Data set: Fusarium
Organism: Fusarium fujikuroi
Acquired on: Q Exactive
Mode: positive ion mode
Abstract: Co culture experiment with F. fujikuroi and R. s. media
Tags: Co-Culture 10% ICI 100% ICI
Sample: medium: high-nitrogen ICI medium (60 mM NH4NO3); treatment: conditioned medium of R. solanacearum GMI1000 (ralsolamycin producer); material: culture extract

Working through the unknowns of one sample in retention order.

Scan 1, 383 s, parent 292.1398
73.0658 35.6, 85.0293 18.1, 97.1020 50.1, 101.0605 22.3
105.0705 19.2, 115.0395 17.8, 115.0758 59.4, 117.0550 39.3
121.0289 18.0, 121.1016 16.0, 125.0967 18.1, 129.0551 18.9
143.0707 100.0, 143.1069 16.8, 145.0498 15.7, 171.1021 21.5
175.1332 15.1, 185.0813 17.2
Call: Formula candidates: C12H22NO7+ 0.19. Fragments with one fitting formula: 171.1021 C9H15O3+, 143.1069 C8H15O2+, 129.0551 C6H9O3+, 125.0967 C8H13O+, 117.0550 C5H9O3+, 115.0758 C6H11O2+, 115.0395 C5H7O3+, 101.0605 C5H9O2+, 97.1020 C7H13+, 85.0293 C4H5O2+.

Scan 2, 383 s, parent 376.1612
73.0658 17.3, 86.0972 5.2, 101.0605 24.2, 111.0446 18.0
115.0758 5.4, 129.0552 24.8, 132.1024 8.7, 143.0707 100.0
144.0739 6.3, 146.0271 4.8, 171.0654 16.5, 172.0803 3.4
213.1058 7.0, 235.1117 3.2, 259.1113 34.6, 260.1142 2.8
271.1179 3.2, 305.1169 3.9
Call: Fragments with one fitting formula: 132.1024 C6H14NO2+, 129.0552 C6H9O3+, 115.0758 C6H11O2+, 111.0446 C6H7O2+, 101.0605 C5H9O2+, 86.0972 C5H12N+.

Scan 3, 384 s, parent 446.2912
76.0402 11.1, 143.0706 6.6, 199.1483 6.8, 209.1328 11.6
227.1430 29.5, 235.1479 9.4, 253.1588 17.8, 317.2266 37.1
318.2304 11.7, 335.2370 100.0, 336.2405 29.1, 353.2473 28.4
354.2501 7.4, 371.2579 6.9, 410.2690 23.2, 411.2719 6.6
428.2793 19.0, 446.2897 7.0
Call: [M+H-H2O]+ of C26H41NO6; a weak lead is 7-oxo-glycodeoxycholate, CC(CCC(=O)NCC(=O)O)C1CCC2C3C(=O)CC4CC(O)CCC4(C)C3CC(O)C12C or something close to it.
Candidates for C26H41NO6 [M+H-H2O]+, with the chance of each: 7-oxo-glycodeoxycholate, CC(CCC(=O)NCC(=O)O)C1CCC2C3C(=O)CC4CC(O)CCC4(C)C3CC(O)C12C, p=0.42; other, p=0.58
Peak formulas, by exact mass: 446.2897 = precursor; 428.2793 = C26H38NO4+ (loss of H2O); 410.2690 = C26H36NO3+ (loss of 2 H2O); 371.2579 = C24H35O3+ (loss of C2H5NO2); 353.2473 = C24H33O2+ (loss of C2H7NO3); 335.2370 = C24H31O+; 317.2266 = C24H29+; 253.1588 = C18H21O+; 227.1430 = C16H19O+; 209.1328 = C16H17+; 199.1483 = C15H19+; 76.0402 = C2H6NO2+

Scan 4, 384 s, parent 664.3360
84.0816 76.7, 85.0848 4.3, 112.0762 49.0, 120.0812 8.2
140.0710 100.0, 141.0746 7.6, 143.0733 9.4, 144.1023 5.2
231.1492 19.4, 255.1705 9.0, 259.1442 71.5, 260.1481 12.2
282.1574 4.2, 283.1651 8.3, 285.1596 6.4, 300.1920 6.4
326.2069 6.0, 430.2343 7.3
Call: Fragments with one fitting formula: 144.1023 C7H14NO2+, 140.0710 C7H10NO2+, 120.0812 C8H10N+, 112.0762 C6H10NO+, 84.0816 C5H10N+.

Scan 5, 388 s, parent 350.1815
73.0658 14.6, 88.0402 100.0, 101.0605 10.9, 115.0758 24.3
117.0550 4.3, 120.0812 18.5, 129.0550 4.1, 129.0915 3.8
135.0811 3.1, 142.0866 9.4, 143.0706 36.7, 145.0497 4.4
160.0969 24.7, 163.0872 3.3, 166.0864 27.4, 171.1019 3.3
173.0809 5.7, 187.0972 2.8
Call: Tentative composition C15H28NO8+. A better scan would help confirm this.
Peak formulas, by exact mass: 173.0809 = C8H13O4+; 166.0864 = C9H12NO2+; 160.0969 = C7H14NO3+; 145.0497 = C6H9O4+; 129.0550 = C6H9O3+; 117.0550 = C5H9O3+; 115.0758 = C6H11O2+; 101.0605 = C5H9O2+; 73.0658 = C4H9O+

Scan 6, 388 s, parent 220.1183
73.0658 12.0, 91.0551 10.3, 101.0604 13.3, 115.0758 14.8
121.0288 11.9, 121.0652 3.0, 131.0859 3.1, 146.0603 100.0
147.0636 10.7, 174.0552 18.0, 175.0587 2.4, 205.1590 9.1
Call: Formula candidates: C9H18NO5+ 0.46. Fragments with one fitting formula: 115.0758 C6H11O2+, 101.0604 C5H9O2+.

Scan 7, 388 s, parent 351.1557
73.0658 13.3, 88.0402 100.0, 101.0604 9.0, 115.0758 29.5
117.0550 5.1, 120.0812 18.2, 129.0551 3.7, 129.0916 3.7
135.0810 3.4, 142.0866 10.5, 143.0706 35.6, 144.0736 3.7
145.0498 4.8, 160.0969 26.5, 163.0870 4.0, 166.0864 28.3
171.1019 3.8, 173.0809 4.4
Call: Formula candidates: C17H23N2O6+ 0.17. Fragments with one fitting formula: 142.0866 C7H12NO2+, 120.0812 C8H10N+, 117.0550 C5H9O3+, 115.0758 C6H11O2+, 101.0604 C5H9O2+, 88.0402 C3H6NO2+.

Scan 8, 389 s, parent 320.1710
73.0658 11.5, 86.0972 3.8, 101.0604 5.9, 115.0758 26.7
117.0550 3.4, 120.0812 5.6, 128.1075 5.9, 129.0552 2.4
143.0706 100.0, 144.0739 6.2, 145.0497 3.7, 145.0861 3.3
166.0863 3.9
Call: Ion C14H26NO7+, likely [M+NH4]+ of C14H22O7; structure open.
Peak formulas, by exact mass: 115.0758 = C6H11O2+; 101.0604 = C5H9O2+; 73.0658 = C4H9O+

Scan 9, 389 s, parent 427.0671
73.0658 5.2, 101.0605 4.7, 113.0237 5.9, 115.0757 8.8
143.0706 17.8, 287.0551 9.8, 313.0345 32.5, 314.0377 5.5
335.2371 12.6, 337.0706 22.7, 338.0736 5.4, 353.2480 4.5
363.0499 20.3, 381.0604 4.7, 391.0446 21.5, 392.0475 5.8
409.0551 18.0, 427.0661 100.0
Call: Formula candidates: C21H15O10+ 0.83. Assuming C21H15O10+: assigned ions: 409.0551 C21H13O9+, 391.0446 C21H11O8+, 381.0604 C20H13O8+, 363.0499 C20H11O7+, 337.0706 C19H13O6+, 313.0345 C16H9O7+, 287.0551 C15H11O6+, 113.0237 C5H5O3+.

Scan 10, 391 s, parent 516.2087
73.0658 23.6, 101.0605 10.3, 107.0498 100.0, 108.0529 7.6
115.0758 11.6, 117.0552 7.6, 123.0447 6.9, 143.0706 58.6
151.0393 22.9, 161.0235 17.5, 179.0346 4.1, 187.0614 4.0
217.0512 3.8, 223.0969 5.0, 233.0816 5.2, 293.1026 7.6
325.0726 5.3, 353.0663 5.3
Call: Fragments with one fitting formula: 123.0447 C7H7O2+, 117.0552 C5H9O3+, 115.0758 C6H11O2+, 107.0498 C7H7O+, 101.0605 C5H9O2+.

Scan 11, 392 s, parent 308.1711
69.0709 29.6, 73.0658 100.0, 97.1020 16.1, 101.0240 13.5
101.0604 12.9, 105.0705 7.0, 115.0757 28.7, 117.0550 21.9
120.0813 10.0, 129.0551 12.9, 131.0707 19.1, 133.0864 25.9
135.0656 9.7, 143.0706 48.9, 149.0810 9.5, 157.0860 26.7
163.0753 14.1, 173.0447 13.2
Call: Fragments with one fitting formula: 133.0864 C6H13O3+, 131.0707 C6H11O3+, 129.0551 C6H9O3+, 117.0550 C5H9O3+, 115.0757 C6H11O2+, 105.0705 C8H9+, 101.0604 C5H9O2+, 101.0240 C4H5O3+, 97.1020 C7H13+.

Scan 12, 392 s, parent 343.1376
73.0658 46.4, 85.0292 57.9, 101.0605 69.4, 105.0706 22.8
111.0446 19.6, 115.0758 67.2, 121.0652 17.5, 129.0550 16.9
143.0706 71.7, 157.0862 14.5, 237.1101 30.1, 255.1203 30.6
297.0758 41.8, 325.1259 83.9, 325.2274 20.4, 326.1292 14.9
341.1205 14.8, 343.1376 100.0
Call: Tentative composition C16H23O8+. A better scan would help confirm this.
Peak formulas, by exact mass: 343.1376 = precursor; 157.0862 = C8H13O3+; 129.0550 = C6H9O3+; 121.0652 = C8H9O+; 115.0758 = C6H11O2+; 111.0446 = C6H7O2+; 105.0706 = C8H9+; 101.0605 = C5H9O2+; 85.0292 = C4H5O2+; 73.0658 = C4H9O+

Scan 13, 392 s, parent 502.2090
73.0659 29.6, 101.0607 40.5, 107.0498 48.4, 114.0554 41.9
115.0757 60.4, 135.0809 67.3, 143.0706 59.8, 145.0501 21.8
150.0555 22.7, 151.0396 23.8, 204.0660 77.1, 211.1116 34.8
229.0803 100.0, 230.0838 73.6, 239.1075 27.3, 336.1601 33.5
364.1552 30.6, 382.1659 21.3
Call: Fragments with one fitting formula: 145.0501 C6H9O4+, 135.0809 C9H11O+, 115.0757 C6H11O2+, 114.0554 C5H8NO2+, 107.0498 C7H7O+, 101.0607 C5H9O2+.

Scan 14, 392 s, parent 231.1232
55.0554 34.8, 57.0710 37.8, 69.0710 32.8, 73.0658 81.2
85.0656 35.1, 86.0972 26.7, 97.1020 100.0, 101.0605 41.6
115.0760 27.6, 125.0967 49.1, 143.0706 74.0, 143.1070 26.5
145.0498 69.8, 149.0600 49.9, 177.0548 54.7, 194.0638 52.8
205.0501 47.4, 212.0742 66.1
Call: Neutral losses: C6H10O4 to 85.0656, C6H10O5 to 69.0710. Fragments with one fitting formula: 143.1070 C8H15O2+, 125.0967 C8H13O+, 115.0760 C6H11O2+, 101.0605 C5H9O2+, 97.1020 C7H13+, 86.0972 C5H12N+, 85.0656 C5H9O+.

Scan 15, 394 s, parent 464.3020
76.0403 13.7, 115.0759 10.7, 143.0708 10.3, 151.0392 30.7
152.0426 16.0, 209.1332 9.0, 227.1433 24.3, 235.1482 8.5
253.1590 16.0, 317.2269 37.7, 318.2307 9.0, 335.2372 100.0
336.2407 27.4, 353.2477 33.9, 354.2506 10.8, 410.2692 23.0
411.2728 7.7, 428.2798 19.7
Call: [M+H]+ of C26H41NO6; best candidate, uncertain: 7-oxo-glycodeoxycholate, CC(CCC(=O)NCC(=O)O)C1CCC2C3C(=O)CC4CC(O)CCC4(C)C3CC(O)C12C.
Candidates for C26H41NO6 [M+H]+, with the chance of each: 7-oxo-glycodeoxycholate, CC(CCC(=O)NCC(=O)O)C1CCC2C3C(=O)CC4CC(O)CCC4(C)C3CC(O)C12C, p=0.53; other, p=0.47
Peak formulas, by exact mass: 428.2798 = C26H38NO4+ (loss of 2 H2O); 410.2692 = C26H36NO3+ (loss of 3 H2O); 353.2477 = C24H33O2+; 335.2372 = C24H31O+; 317.2269 = C24H29+; 253.1590 = C18H21O+; 235.1482 = C18H19+; 227.1433 = C16H19O+; 209.1332 = C16H17+; 151.0392 = C8H7O3+; 115.0759 = C6H11O2+; 76.0403 = C2H6NO2+

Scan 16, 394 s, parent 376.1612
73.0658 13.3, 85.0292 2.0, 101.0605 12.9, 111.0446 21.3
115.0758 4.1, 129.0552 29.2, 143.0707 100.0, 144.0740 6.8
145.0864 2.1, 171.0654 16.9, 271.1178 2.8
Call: Formula candidates: C16H26NO9+ 0.32. Fragments with one fitting formula: 129.0552 C6H9O3+, 111.0446 C6H7O2+, 101.0605 C5H9O2+.

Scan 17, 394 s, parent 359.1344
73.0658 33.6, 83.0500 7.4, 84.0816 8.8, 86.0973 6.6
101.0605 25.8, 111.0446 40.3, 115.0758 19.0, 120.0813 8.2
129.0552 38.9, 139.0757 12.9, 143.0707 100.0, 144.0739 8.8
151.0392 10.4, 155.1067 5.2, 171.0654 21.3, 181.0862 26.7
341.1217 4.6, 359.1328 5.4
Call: Tentative composition C16H23O9+. A better scan would help confirm this.
Peak formulas, by exact mass: 359.1328 = precursor; 181.0862 = C10H13O3+; 171.0654 = C8H11O4+; 155.1067 = C9H15O2+; 151.0392 = C8H7O3+; 139.0757 = C8H11O2+; 129.0552 = C6H9O3+; 115.0758 = C6H11O2+; 111.0446 = C6H7O2+; 101.0605 = C5H9O2+; 83.0500 = C5H7O+; 73.0658 = C4H9O+

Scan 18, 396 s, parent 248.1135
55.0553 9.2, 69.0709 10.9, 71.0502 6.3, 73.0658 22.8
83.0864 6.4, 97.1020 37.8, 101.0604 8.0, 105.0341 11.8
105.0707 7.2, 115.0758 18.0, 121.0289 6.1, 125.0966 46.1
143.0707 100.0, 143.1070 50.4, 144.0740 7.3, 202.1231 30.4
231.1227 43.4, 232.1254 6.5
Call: Formula candidates: C10H18NO6+ 0.17. Fragments with one fitting formula: 143.1070 C8H15O2+, 115.0758 C6H11O2+, 101.0604 C5H9O2+, 83.0864 C6H11+.

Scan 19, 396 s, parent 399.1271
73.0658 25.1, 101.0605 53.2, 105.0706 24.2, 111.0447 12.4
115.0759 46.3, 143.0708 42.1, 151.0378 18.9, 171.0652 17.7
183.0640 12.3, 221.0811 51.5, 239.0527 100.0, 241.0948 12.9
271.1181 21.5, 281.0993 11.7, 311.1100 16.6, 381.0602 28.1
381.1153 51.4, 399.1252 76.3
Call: Formula candidates: C12H24N4O9P+ 0.50; C16H24NaO10+ 0.34; C17H20N4NaO6+ 0.15. If right, neutral C12H23N4O9P, [M+H]+. Assuming C12H24N4O9P+: main product ions: 271.1181 C7H20N4O5P+, 221.0811 C6H14N4O3P+, 115.0759 C6H11O2+, 111.0447 C6H7O2+, 105.0706 C8H9+, 101.0605 C5H9O2+, 73.0658 C4H9O+.

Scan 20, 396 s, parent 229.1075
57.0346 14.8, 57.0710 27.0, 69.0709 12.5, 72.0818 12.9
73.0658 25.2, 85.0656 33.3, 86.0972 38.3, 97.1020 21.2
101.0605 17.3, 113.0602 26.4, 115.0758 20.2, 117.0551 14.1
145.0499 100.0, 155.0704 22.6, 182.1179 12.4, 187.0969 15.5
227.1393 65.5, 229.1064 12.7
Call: Neutral losses: C2H2O to 187.0969. Fragments with one fitting formula: 117.0551 C5H9O3+, 115.0758 C6H11O2+, 113.0602 C6H9O2+, 101.0605 C5H9O2+, 97.1020 C7H13+, 86.0972 C5H12N+, 85.0656 C5H9O+.

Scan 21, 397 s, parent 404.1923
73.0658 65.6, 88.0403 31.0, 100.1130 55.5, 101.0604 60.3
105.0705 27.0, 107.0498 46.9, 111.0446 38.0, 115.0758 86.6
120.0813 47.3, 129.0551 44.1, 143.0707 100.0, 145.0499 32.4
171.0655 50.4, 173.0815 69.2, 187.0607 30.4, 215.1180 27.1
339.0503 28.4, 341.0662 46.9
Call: Formula candidates: C18H30NO9+ 0.12. Fragments with one fitting formula: 129.0551 C6H9O3+, 120.0813 C8H10N+, 115.0758 C6H11O2+, 111.0446 C6H7O2+, 107.0498 C7H7O+, 105.0705 C8H9+, 101.0604 C5H9O2+, 100.1130 C6H14N+, 88.0403 C3H6NO2+.

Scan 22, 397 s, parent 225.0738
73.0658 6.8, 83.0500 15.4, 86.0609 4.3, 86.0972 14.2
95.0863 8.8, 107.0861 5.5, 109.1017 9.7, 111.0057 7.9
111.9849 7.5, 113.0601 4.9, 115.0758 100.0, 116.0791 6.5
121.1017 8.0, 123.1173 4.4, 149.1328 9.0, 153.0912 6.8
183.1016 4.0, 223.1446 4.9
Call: Fragments with one fitting formula: 115.0758 C6H11O2+, 95.0863 C7H11+, 83.0500 C5H7O+.

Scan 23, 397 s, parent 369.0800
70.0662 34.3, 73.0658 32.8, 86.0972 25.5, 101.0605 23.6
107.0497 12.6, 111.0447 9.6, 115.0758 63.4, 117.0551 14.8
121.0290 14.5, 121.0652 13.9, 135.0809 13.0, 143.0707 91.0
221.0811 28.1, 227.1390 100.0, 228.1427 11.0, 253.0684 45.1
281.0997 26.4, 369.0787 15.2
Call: Fragments with one fitting formula: 135.0809 C9H11O+, 121.0652 C8H9O+, 117.0551 C5H9O3+, 115.0758 C6H11O2+, 111.0447 C6H7O2+, 107.0497 C7H7O+, 101.0605 C5H9O2+, 86.0972 C5H12N+.

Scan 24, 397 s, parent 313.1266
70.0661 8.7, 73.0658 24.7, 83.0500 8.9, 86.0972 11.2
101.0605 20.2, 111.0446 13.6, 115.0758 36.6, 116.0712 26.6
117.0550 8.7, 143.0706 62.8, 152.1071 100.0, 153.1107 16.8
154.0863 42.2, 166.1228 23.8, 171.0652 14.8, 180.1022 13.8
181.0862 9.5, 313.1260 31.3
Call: Fragments with one fitting formula: 117.0550 C5H9O3+, 116.0712 C5H10NO2+, 115.0758 C6H11O2+, 111.0446 C6H7O2+, 101.0605 C5H9O2+, 86.0972 C5H12N+, 83.0500 C5H7O+.

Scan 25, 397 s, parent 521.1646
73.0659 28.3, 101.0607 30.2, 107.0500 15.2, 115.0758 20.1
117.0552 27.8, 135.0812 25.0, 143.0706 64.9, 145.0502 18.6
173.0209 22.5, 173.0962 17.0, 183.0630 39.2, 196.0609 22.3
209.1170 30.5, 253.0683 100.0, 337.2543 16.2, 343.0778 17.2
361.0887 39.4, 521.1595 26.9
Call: Fragments with one fitting formula: 145.0502 C6H9O4+, 135.0812 C9H11O+, 117.0552 C5H9O3+, 115.0758 C6H11O2+, 107.0500 C7H7O+, 101.0607 C5H9O2+.
